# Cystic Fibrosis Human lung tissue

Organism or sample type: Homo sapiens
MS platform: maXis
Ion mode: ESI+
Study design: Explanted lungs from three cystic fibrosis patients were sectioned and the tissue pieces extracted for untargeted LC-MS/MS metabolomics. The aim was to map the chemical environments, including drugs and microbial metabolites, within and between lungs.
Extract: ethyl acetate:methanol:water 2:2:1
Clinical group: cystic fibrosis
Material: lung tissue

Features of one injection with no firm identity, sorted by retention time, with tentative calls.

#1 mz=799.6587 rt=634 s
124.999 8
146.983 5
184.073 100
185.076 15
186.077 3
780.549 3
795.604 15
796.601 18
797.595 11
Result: Likely the lipid SM 41:2;O2 (C46H91N2O6P, [M+H]+).

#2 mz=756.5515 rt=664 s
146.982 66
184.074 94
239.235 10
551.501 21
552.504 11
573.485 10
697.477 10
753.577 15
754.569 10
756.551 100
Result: A weak lead: PC 34:3, C42H78NO8P, [M+H]+. A better scan would help confirm this.

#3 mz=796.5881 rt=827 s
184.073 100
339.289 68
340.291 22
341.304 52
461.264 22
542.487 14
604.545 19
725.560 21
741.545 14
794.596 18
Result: Best ion formula, uncertain: C45H83NO8P+.
